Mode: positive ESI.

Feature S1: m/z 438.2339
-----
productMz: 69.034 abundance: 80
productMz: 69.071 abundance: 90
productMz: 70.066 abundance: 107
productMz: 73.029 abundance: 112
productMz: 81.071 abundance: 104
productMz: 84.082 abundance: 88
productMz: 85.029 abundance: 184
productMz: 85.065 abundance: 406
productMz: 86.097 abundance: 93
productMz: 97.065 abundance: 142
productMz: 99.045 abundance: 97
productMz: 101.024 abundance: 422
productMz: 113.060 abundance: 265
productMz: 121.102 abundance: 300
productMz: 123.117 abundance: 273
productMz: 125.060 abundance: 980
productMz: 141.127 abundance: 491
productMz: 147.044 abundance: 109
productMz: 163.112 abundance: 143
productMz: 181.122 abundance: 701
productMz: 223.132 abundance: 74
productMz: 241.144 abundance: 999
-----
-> Tentative composition C19H36NO10+. CE 27.5.
Peak assignments: 241.144: C13H21O4+; 181.122: C11H17O2+; 163.112: C11H15O+; 147.044: C9H7O2+; 141.127: C9H17O+; 125.060: C7H9O2+; 123.117: C9H15+; 121.102: C9H13+; 113.060: C6H9O2+; 101.024: C4H5O3+; 99.045: C5H7O2+; 97.065: C6H9O+; 85.065: C5H9O+; 85.029: C4H5O2+; 81.071: C6H9+; 73.029: C3H5O2+; 69.071: C5H9+; 69.034: C4H5O+

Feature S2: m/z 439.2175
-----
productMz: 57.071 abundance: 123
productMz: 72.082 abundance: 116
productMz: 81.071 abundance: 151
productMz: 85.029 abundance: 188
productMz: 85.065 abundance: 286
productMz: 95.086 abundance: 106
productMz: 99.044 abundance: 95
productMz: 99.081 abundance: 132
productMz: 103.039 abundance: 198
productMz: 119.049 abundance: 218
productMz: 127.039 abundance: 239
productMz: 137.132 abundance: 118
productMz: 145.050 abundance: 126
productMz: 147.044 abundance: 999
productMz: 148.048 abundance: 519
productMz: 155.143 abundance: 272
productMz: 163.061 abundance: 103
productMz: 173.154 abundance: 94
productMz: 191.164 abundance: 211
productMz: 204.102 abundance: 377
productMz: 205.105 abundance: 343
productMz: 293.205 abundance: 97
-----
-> Tentative composition C19H35O11+. CE 27.5.
Ranked candidates for C19H34O11 [M+H]+: OCC1OC(OC2C(CO)OC(OCC3CCCCC3)C(O)C2O)C(O)C(O)C1O, p=38%; none of these, p=62%
Peak assignments: 191.164: C10H23O3+; 173.154: C10H21O2+; 163.061: C6H11O5+; 155.143: C10H19O+; 147.044: C9H7O2+; 145.050: C6H9O4+; 137.132: C10H17+; 127.039: C6H7O3+; 119.049: C8H7O+; 103.039: C4H7O3+; 99.081: C6H11O+; 99.044: C5H7O2+; 95.086: C7H11+; 85.065: C5H9O+; 85.029: C4H5O2+; 81.071: C6H9+; 57.071: C4H9+

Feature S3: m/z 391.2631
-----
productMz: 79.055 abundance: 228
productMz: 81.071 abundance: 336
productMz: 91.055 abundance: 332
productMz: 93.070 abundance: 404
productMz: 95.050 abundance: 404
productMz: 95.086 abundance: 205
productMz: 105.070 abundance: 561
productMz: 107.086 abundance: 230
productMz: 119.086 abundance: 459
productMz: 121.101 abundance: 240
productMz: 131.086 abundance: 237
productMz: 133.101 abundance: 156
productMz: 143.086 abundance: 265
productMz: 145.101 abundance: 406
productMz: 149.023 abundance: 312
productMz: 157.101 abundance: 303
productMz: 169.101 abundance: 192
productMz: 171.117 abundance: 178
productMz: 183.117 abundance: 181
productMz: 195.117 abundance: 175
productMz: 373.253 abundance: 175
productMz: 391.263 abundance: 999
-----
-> Tentative composition C27H35O2+. CE 27.5.
Peak assignments: 391.263: C27H35O2+ (precursor); 373.253: C27H33O+; 195.117: C15H15+; 183.117: C14H15+; 171.117: C13H15+; 169.101: C13H13+; 157.101: C12H13+; 145.101: C11H13+; 143.086: C11H11+; 133.101: C10H13+; 131.086: C10H11+; 121.101: C9H13+; 119.086: C9H11+; 107.086: C8H11+; 105.070: C8H9+; 95.086: C7H11+; 95.050: C6H7O+; 93.070: C7H9+; 91.055: C7H7+; 81.071: C6H9+; 79.055: C6H7+

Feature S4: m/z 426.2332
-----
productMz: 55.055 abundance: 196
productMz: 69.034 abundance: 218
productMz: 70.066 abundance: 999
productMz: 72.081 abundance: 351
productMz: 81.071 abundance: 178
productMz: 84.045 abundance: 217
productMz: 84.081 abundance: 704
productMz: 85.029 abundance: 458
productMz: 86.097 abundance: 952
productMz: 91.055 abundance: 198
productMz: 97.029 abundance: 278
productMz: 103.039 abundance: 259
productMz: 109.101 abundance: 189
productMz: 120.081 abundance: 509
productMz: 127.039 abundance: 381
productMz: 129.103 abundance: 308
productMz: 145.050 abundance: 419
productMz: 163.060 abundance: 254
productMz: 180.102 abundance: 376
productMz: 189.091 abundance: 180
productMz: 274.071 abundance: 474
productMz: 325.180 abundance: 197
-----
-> By mass alone: 163.060 C6H11O5+, 129.103 C6H13N2O+, 127.039 C6H7O3+, 120.081 C8H10N+, 109.101 C8H13+, 103.039 C4H7O3+, 97.029 C5H5O2+, 91.055 C7H7+, 86.097 C5H12N+, 85.029 C4H5O2+, 84.081 C5H10N+, 84.045 C4H6NO+, 81.071 C6H9+, 72.081 C4H10N+, 69.034 C4H5O+. Formula: undetermined. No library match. CE 27.5.

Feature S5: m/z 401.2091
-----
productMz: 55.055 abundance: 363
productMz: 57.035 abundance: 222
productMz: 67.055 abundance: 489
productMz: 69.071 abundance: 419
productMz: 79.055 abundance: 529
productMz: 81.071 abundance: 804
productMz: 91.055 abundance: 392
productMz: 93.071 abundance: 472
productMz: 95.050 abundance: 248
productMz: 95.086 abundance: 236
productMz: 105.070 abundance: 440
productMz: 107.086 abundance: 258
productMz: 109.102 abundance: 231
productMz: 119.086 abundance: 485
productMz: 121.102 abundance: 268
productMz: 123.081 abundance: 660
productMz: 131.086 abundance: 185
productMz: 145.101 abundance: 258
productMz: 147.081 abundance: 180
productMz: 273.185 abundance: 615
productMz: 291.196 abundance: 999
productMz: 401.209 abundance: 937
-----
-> By mass alone: 145.101 C11H13+, 131.086 C10H11+, 123.081 C8H11O+, 121.102 C9H13+, 119.086 C9H11+, 109.102 C8H13+, 107.086 C8H11+, 105.070 C8H9+, 95.086 C7H11+, 95.050 C6H7O+, 93.071 C7H9+, 91.055 C7H7+. Formula: undetermined. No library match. CE 27.5.

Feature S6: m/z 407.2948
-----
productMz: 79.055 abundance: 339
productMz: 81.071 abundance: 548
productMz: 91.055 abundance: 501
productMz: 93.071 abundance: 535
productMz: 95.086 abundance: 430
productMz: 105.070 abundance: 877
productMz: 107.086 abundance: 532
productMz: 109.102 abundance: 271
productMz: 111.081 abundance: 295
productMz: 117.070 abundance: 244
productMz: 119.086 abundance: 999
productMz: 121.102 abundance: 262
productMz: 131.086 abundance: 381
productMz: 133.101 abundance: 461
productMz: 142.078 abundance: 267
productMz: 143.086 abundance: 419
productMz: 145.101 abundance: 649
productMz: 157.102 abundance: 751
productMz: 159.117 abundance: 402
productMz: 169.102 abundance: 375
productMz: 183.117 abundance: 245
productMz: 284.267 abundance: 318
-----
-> Tentative composition C28H39O2+. CE 27.5.
Peak assignments: 183.117: C14H15+; 169.102: C13H13+; 159.117: C12H15+; 157.102: C12H13+; 145.101: C11H13+; 143.086: C11H11+; 142.078: C11H10+•; 133.101: C10H13+; 131.086: C10H11+; 121.102: C9H13+; 119.086: C9H11+; 117.070: C9H9+; 111.081: C7H11O+; 109.102: C8H13+; 107.086: C8H11+; 105.070: C8H9+; 95.086: C7H11+; 93.071: C7H9+; 91.055: C7H7+; 81.071: C6H9+; 79.055: C6H7+

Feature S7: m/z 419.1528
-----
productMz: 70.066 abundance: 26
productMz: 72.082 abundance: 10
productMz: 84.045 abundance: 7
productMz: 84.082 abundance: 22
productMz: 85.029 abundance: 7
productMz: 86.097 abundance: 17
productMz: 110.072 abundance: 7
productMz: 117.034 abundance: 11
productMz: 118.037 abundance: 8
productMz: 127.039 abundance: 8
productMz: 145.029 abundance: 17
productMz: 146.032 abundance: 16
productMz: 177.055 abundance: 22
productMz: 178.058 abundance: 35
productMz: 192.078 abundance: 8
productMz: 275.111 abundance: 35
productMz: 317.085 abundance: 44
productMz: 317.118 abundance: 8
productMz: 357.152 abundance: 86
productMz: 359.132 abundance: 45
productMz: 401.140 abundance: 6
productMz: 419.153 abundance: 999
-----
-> Mass differences fit C2H4O2 to 359.132. Tentative formulas, best first: C20H21F2N4O4+ (score 0.81, explains 63%). Top candidate: [M+H]+ of C20H20F2N4O4. If C20H21F2N4O4+: assigned ions: 359.132 C18H17F2N4O2+, 357.152 C19H19F2N4O+, 317.118 C18H18FO4+, 275.111 C14H13F2N4+, 177.055 C10H9O3+, 127.039 C6H7O3+, 117.034 C8H5O+, 86.097 C5H12N+, 85.029 C4H5O2+, 84.082 C5H10N+, 84.045 C4H6NO+, 72.082 C4H10N+, 70.066 C4H8N+. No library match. CE 27.5.

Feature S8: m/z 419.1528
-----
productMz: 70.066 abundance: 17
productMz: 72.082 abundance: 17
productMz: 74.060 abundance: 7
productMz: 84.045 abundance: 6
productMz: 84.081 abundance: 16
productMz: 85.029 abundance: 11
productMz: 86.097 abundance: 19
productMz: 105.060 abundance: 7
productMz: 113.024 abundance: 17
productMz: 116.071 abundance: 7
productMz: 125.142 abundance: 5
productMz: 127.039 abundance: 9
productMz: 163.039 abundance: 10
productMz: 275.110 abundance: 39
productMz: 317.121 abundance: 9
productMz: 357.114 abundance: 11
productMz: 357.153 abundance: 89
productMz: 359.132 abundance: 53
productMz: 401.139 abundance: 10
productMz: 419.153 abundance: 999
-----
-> Mass differences fit C2H4O2 to 359.132. By mass alone: 127.039 C6H7O3+, 116.071 C5H10NO2+, 113.024 C5H5O3+, 86.097 C5H12N+, 84.081 C5H10N+, 84.045 C4H6NO+, 74.060 C3H8NO+, 70.066 C4H8N+. Tentative formulas, best first: C20H21F2N4O4+ (score 0.45, explains 79%). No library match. CE 27.5.

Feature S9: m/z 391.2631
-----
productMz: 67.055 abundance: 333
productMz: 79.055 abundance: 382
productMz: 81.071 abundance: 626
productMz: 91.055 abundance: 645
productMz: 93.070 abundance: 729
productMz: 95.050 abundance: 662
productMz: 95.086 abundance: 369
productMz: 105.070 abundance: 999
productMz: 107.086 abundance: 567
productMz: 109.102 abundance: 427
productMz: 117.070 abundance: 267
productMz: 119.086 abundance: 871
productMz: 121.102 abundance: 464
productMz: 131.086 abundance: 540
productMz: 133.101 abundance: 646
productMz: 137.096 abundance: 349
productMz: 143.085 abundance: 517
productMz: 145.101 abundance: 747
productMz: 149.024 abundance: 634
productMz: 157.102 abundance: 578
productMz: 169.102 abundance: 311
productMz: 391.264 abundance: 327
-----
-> Tentative formulas, best first: C27H35O2+ (score 0.84, explains 91%); C19H39N2O4S+ (score 0.09, explains 96%). If C27H35O2+: peaks explained: 169.102 C13H13+, 157.102 C12H13+, 145.101 C11H13+, 143.085 C11H11+, 137.096 C9H13O+, 133.101 C10H13+, 131.086 C10H11+, 121.102 C9H13+, 119.086 C9H11+, 117.070 C9H9+, 109.102 C8H13+, 107.086 C8H11+, 105.070 C8H9+, 95.086 C7H11+, 95.050 C6H7O+, 93.070 C7H9+, 91.055 C7H7+, 81.071 C6H9+, 79.055 C6H7+, 67.055 C5H7+. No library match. CE 27.5.

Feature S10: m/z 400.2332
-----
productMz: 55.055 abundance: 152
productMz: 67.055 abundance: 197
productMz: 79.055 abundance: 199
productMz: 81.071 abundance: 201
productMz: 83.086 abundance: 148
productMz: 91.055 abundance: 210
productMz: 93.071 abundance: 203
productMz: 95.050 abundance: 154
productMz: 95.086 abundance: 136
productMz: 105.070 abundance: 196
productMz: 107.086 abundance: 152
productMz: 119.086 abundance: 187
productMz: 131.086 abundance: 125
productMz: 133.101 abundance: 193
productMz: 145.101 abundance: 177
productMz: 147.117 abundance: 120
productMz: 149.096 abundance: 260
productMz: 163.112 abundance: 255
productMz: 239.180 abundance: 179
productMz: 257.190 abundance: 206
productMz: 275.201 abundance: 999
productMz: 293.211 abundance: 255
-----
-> Ion C20H34NO7+, likely [M+NH4]+ of C20H30O7; structure open. CE 27.5.
Peak assignments: 293.211: C18H29O3+; 275.201: C18H27O2+; 257.190: C18H25O+; 239.180: C18H23+; 163.112: C11H15O+; 149.096: C10H13O+; 147.117: C11H15+; 145.101: C11H13+; 133.101: C10H13+; 131.086: C10H11+; 119.086: C9H11+; 107.086: C8H11+; 105.070: C8H9+; 95.086: C7H11+; 95.050: C6H7O+; 93.071: C7H9+; 91.055: C7H7+; 83.086: C6H11+; 81.071: C6H9+; 79.055: C6H7+; 67.055: C5H7+; 55.055: C4H7+

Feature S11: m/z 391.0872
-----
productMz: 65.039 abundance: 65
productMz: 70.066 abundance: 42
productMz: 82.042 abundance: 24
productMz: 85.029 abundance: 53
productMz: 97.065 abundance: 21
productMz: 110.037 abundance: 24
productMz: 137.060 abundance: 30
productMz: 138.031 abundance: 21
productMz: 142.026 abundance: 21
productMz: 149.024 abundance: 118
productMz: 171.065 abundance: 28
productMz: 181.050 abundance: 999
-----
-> Ion C15H19O12+, likely [M+H]+ of C15H18O12; structure open. CE 27.5.
Ranked candidates for C15H18O12 [M+H]+: COc1cc(C(=O)OC(C(=O)O)C(O)C(O)C(O)C(=O)O)cc(OC)c1O (in silico), p=16%; COc1cc(C(=O)O)cc(OC)c1OC(=O)C(O)C(O)C(O)C(O)C(=O)O (in silico), p=4%; COC(=O)C(O)C(O)C(O)C(OC(=O)c1c(C)cc(O)c(O)c1O)C(=O)O, p=3%; none of these, p=77%
Peak assignments: 181.050: C9H9O4+; 149.024: C8H5O3+; 85.029: C4H5O2+; 65.039: C5H5+

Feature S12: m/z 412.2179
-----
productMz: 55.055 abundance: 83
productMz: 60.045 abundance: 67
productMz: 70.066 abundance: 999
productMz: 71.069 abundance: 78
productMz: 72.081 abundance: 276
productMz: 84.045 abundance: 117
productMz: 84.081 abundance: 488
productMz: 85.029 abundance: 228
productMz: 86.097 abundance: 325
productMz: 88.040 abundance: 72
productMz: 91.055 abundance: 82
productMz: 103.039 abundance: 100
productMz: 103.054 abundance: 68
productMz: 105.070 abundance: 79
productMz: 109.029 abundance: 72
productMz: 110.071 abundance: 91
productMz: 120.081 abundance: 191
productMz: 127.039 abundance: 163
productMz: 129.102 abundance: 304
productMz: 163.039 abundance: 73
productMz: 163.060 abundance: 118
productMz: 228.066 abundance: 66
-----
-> By mass alone: 129.102 C6H13N2O+, 127.039 C6H7O3+, 120.081 C8H10N+, 110.071 C5H8N3+, 109.029 C6H5O2+, 105.070 C8H9+, 103.054 C8H7+, 103.039 C4H7O3+, 91.055 C7H7+, 88.040 C3H6NO2+, 86.097 C5H12N+, 85.029 C4H5O2+, 84.081 C5H10N+, 84.045 C4H6NO+, 72.081 C4H10N+. Formula: undetermined. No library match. CE 27.5.

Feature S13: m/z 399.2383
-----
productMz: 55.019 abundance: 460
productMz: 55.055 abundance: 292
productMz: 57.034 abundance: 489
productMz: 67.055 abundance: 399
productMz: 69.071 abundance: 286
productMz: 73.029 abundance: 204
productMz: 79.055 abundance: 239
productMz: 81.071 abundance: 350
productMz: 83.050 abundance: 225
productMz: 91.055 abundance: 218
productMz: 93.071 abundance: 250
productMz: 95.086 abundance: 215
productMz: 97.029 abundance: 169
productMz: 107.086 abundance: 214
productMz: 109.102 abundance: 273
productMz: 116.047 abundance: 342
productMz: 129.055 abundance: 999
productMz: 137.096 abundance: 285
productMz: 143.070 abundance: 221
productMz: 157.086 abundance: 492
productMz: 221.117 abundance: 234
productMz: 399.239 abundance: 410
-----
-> Ion C21H35O7+, likely [M+H]+ of C21H34O7; structure open. CE 27.5.
Peak assignments: 399.239: C21H35O7+ (precursor); 221.117: C13H17O3+; 157.086: C8H13O3+; 143.070: C7H11O3+; 137.096: C9H13O+; 129.055: C6H9O3+; 109.102: C8H13+; 107.086: C8H11+; 97.029: C5H5O2+; 95.086: C7H11+; 93.071: C7H9+; 91.055: C7H7+; 83.050: C5H7O+; 81.071: C6H9+; 79.055: C6H7+; 73.029: C3H5O2+; 69.071: C5H9+; 67.055: C5H7+; 57.034: C3H5O+; 55.055: C4H7+; 55.019: C3H3O+

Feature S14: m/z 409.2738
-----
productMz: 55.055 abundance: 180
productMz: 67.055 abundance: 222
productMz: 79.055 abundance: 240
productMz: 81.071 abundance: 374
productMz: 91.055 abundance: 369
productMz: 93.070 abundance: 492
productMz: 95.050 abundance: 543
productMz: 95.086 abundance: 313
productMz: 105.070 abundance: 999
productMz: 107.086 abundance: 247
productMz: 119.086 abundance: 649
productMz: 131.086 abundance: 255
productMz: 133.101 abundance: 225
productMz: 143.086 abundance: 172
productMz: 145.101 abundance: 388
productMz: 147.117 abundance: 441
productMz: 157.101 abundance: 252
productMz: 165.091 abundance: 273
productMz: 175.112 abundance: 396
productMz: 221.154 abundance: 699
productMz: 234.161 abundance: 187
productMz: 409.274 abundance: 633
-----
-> Ion C27H37O3+, likely [M+H]+ of C27H36O3; structure open. CE 27.5.
Ranked candidates for C27H36O3 [M+H]+: Apo-10'-violaxanthal, CC(C=CC=O)=CC=CC=C(C)C=CC=C(C)C=CC12OC1(C)CC(O)CC2(C)C, p=23%; CC(C=CC=O)=CC=CC=C(C)C=CC=C(C)C1C=C2C(C)(C)CC(O)CC2(C)O1 (in silico), p=5%; CC(=O)CCCC(C)(C)C(=O)C=CC(C)=CC=CC(C)=CC=CC=C(C)C=CC=O, p=3%; none of these, p=69%
Peak assignments: 409.274: C27H37O3+ (precursor); 234.161: C15H22O2+•; 221.154: C14H21O2+; 175.112: C12H15O+; 165.091: C10H13O2+; 157.101: C12H13+; 147.117: C11H15+; 145.101: C11H13+; 143.086: C11H11+; 133.101: C10H13+; 131.086: C10H11+; 119.086: C9H11+; 107.086: C8H11+; 105.070: C8H9+; 95.086: C7H11+; 95.050: C6H7O+; 93.070: C7H9+; 91.055: C7H7+; 81.071: C6H9+; 79.055: C6H7+; 67.055: C5H7+; 55.055: C4H7+

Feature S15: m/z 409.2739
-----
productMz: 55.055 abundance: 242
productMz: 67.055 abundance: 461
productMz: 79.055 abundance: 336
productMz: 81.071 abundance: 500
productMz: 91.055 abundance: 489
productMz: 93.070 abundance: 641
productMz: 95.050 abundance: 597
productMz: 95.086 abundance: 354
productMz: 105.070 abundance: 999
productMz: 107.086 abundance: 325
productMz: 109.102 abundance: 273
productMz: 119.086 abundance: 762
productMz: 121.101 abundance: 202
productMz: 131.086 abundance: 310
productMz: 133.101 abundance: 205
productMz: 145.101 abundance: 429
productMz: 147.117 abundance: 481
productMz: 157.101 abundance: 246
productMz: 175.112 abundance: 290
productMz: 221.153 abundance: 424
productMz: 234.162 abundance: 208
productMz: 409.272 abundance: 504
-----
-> Tentative formulas, best first: C27H37O3+ (score 0.82, explains 81%). If C27H37O3+: main product ions: 221.153 C14H21O2+, 175.112 C12H15O+, 157.101 C12H13+, 147.117 C11H15+, 145.101 C11H13+, 133.101 C10H13+, 131.086 C10H11+, 121.101 C9H13+, 119.086 C9H11+, 109.102 C8H13+, 107.086 C8H11+, 105.070 C8H9+, 95.086 C7H11+, 95.050 C6H7O+, 93.070 C7H9+, 91.055 C7H7+, 81.071 C6H9+, 79.055 C6H7+, 67.055 C5H7+, 55.055 C4H7+. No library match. CE 27.5.

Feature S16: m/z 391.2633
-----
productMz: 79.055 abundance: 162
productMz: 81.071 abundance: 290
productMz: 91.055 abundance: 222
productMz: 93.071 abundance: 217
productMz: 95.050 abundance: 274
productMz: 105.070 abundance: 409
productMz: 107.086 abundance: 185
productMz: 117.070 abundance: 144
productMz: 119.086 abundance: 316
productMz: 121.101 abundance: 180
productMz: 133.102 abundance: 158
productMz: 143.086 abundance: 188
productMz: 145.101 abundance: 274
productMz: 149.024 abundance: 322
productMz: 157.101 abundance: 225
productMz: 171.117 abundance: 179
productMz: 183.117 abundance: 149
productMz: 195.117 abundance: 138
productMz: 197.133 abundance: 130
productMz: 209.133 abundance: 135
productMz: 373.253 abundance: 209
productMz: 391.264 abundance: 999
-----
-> Mass differences fit H2O to 373.253. By mass alone: 171.117 C13H15+, 157.101 C12H13+, 145.101 C11H13+, 143.086 C11H11+, 133.102 C10H13+, 121.101 C9H13+, 119.086 C9H11+, 117.070 C9H9+, 107.086 C8H11+, 105.070 C8H9+, 95.050 C6H7O+, 93.071 C7H9+, 91.055 C7H7+. Tentative formulas, best first: C19H39N2O4S+ (score 0.09, explains 90%). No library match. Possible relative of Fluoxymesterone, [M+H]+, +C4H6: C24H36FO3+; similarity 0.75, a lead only. CE 27.5.

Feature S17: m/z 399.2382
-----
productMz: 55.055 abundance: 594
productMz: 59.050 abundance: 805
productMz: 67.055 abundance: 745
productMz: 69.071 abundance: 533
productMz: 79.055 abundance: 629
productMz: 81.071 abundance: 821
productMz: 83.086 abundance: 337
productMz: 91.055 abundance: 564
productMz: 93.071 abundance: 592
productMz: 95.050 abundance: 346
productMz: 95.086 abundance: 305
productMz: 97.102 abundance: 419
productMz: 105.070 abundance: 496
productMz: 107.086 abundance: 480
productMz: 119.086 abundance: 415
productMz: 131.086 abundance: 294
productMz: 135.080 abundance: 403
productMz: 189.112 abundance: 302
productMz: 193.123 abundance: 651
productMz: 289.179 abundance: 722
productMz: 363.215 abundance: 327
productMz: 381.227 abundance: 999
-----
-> Ion C21H35O7+, likely [M+H]+ of C21H34O7; structure open. CE 27.5.
Peak assignments: 381.227: C21H33O6+; 193.123: C12H17O2+; 189.112: C9H17O4+; 135.080: C9H11O+; 131.086: C10H11+; 119.086: C9H11+; 107.086: C8H11+; 105.070: C8H9+; 97.102: C7H13+; 95.086: C7H11+; 95.050: C6H7O+; 93.071: C7H9+; 91.055: C7H7+; 83.086: C6H11+; 81.071: C6H9+; 79.055: C6H7+; 69.071: C5H9+; 67.055: C5H7+; 59.050: C3H7O+; 55.055: C4H7+

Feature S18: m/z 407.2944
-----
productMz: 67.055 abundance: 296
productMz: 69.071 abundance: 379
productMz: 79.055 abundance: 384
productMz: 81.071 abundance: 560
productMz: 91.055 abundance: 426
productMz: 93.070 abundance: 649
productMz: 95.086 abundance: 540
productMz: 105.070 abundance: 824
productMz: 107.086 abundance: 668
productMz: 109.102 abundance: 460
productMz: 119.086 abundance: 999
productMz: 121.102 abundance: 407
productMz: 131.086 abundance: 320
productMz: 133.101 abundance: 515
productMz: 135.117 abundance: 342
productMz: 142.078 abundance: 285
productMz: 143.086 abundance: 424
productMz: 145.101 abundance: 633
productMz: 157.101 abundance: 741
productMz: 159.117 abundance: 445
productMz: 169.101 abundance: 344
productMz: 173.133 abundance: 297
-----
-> Tentative composition C28H39O2+. CE 27.5.
Peak assignments: 173.133: C13H17+; 169.101: C13H13+; 159.117: C12H15+; 157.101: C12H13+; 145.101: C11H13+; 143.086: C11H11+; 142.078: C11H10+•; 135.117: C10H15+; 133.101: C10H13+; 131.086: C10H11+; 121.102: C9H13+; 119.086: C9H11+; 109.102: C8H13+; 107.086: C8H11+; 105.070: C8H9+; 95.086: C7H11+; 93.070: C7H9+; 91.055: C7H7+; 81.071: C6H9+; 79.055: C6H7+; 69.071: C5H9+; 67.055: C5H7+

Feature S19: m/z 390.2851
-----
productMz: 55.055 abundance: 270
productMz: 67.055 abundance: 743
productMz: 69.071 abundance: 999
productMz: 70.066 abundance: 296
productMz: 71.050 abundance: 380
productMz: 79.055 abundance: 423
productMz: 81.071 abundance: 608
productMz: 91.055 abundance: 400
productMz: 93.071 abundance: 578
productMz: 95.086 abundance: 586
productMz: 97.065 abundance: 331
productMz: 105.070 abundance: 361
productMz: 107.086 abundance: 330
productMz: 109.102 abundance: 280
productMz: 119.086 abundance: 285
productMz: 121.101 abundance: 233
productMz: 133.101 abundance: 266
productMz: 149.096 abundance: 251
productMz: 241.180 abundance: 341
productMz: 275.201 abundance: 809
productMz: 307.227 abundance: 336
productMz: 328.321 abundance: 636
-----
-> Tentative composition C20H40NO6+. The call may need more than this one scan. CE 27.5.
Peak assignments: 307.227: C19H31O3+; 275.201: C18H27O2+; 241.180: C14H25O3+; 149.096: C10H13O+; 133.101: C10H13+; 121.101: C9H13+; 119.086: C9H11+; 109.102: C8H13+; 107.086: C8H11+; 105.070: C8H9+; 97.065: C6H9O+; 95.086: C7H11+; 93.071: C7H9+; 91.055: C7H7+; 81.071: C6H9+; 79.055: C6H7+; 71.050: C4H7O+; 69.071: C5H9+; 67.055: C5H7+; 55.055: C4H7+

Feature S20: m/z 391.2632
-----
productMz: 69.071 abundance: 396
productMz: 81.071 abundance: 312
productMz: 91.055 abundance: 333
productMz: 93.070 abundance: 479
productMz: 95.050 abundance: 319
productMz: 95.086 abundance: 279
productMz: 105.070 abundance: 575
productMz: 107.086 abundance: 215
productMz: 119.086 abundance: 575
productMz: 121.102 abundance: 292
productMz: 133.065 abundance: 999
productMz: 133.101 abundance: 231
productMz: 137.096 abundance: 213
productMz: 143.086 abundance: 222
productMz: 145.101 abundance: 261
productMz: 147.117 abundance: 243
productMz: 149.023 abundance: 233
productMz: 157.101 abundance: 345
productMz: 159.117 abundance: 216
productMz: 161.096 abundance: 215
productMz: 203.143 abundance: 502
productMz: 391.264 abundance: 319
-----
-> Tentative composition C27H35O2+. CE 27.5.
Ranked candidates for C27H34O2 [M+H]+: CC(C=CC=O)=CC=CC=C(C)C=CC=C(C)C=CC1=C(C)C(=O)CCC1(C)C (in silico), p=21%; none of these, p=79%
Peak assignments: 391.264: C27H35O2+ (precursor); 203.143: C14H19O+; 161.096: C11H13O+; 159.117: C12H15+; 157.101: C12H13+; 147.117: C11H15+; 145.101: C11H13+; 143.086: C11H11+; 137.096: C9H13O+; 133.101: C10H13+; 133.065: C9H9O+; 121.102: C9H13+; 119.086: C9H11+; 107.086: C8H11+; 105.070: C8H9+; 95.086: C7H11+; 95.050: C6H7O+; 93.070: C7H9+; 91.055: C7H7+; 81.071: C6H9+; 69.071: C5H9+

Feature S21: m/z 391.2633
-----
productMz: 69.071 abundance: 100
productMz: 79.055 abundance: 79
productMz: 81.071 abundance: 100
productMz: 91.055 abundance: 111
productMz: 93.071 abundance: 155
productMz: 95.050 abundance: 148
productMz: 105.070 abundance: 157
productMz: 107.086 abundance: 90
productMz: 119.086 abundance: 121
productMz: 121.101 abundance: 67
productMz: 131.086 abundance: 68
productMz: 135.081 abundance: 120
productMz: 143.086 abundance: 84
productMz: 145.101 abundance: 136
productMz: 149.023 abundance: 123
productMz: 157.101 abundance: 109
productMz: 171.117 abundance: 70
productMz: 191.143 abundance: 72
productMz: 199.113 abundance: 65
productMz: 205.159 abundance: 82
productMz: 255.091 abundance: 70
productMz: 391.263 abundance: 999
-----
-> Tentative composition C27H35O2+. CE 27.5.
Peak assignments: 391.263: C27H35O2+ (precursor); 205.159: C14H21O+; 199.113: C14H15O+; 191.143: C13H19O+; 171.117: C13H15+; 157.101: C12H13+; 145.101: C11H13+; 143.086: C11H11+; 135.081: C9H11O+; 131.086: C10H11+; 121.101: C9H13+; 119.086: C9H11+; 107.086: C8H11+; 105.070: C8H9+; 95.050: C6H7O+; 93.071: C7H9+; 91.055: C7H7+; 81.071: C6H9+; 79.055: C6H7+; 69.071: C5H9+

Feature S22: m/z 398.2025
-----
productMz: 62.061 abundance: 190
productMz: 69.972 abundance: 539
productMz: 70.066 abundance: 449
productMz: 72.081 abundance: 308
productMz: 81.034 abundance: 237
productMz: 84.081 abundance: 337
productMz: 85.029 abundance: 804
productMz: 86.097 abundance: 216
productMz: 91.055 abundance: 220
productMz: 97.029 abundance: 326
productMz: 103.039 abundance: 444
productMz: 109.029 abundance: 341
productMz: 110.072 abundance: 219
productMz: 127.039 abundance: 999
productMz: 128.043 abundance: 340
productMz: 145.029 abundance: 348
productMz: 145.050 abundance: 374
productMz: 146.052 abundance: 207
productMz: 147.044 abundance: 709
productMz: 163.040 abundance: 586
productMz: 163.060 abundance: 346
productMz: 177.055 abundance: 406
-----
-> Tentative composition C16H32NO10+. CE 27.5.
Peak assignments: 177.055: C10H9O3+; 163.060: C6H11O5+; 163.040: C9H7O3+; 147.044: C9H7O2+; 145.050: C6H9O4+; 145.029: C9H5O2+; 127.039: C6H7O3+; 109.029: C6H5O2+; 103.039: C4H7O3+; 97.029: C5H5O2+; 91.055: C7H7+; 85.029: C4H5O2+; 81.034: C5H5O+

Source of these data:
Source given for the study: Begonia cucullata
Instrument: Q Exactive
Data set: Reference metabolome of Begonia cucullata, several tissues, redundant spectra removed
